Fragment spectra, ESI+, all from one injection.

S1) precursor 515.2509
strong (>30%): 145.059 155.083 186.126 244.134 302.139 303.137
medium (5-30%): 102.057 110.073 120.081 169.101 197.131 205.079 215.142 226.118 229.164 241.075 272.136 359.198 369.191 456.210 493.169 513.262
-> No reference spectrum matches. No formula scored well. Neutral losses: C6H10O4 to 369.191. By mass alone: 169.101 C13H13+, 120.081 C8H10N+. Often a marker: 120.081 (phenylalanine immonium); isomers are possible. RT = 1.7 min

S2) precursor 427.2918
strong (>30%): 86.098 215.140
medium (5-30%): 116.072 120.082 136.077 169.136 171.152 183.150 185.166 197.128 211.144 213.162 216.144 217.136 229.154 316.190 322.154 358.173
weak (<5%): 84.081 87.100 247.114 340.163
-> Ion C21H39N4O5+, likely [M+H]+ of C21H38N4O5; structure open. A better scan would help confirm this. RT = 2.6 min.
Possible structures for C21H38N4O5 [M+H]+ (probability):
- CCC(C)C(NC(=O)C(N)C(C)C)C(=O)N1CCCC1C(=O)NC(C(=O)O)C(C)C (in silico) (0.05)
- CC(C)CC(NC(=O)C(N)C(C)C)C(=O)N1CCCC1C(=O)NC(C(=O)O)C(C)C (0.05)
- other (0.90)
Annotated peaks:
- 84.081 C5H10N+
- 136.077 C8H10NO+
- 183.150 C10H19N2O+
- 185.166 C10H21N2O+
- 197.128 C10H17N2O2+
- 211.144 C11H19N2O2+
- 215.140 C10H19N2O3+
- 229.154 C11H21N2O3+
- 316.190 C19H26NO3+

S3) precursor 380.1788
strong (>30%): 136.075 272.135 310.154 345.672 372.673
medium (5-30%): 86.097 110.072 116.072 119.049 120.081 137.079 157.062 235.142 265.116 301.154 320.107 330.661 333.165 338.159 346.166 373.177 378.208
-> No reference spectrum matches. No formula scored well. By mass alone: 120.081 C8H10N+, 86.097 C5H12N+. Often a marker: 120.081 (phenylalanine immonium), 86.097 (leucine or isoleucine immonium); isomers are possible. RT = 2.9 min

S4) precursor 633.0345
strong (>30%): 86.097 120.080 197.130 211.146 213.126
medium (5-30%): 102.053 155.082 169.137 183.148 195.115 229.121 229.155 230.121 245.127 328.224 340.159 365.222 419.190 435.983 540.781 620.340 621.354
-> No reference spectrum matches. No formula scored well. By mass alone: 120.080 C8H10N+, 86.097 C5H12N+. Often a marker: 120.080 (phenylalanine immonium), 86.097 (leucine or isoleucine immonium); isomers are possible. RT = 3.0 min

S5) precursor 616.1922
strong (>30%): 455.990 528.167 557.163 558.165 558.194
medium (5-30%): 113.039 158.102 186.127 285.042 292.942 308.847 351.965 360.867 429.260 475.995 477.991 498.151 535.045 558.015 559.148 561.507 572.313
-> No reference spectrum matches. No formula scored well. By mass alone: 113.039 C9H5+. RT = 4.5 min

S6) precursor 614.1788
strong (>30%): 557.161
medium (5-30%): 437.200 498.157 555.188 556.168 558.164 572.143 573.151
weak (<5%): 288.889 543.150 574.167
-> Ion C30H28ClF3N5O4+, likely [M+H]+ of C30H27ClF3N5O4; structure open. RT = 5.5 min

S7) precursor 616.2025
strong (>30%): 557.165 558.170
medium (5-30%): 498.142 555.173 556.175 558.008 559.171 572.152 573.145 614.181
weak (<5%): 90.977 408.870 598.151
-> Ion formula probably C28H35NNaO13+. A better scan would help confirm this. RT = 5.7 min.
Annotated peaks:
- 498.142 C25H24NO10+

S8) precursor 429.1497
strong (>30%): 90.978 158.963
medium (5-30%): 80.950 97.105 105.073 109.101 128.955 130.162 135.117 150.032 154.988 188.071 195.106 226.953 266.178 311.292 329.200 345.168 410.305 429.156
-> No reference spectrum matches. No formula scored well. By mass alone: 135.117 C10H15+, 109.101 C8H13+. RT = 6.3 min

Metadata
Instrument: maXis
Preparation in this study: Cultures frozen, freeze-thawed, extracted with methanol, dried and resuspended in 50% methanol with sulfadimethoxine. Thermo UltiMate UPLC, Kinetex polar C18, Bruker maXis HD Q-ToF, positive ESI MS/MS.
Sample: strain: Treponema denticola AL_2; time: 72 h anaerobic incubation; medium: reinforced clostridial medium with bile salts; run type: medium control; extract: methanol; method: polar C18 reverse phase, positive ESI, maXis Q-ToF
Data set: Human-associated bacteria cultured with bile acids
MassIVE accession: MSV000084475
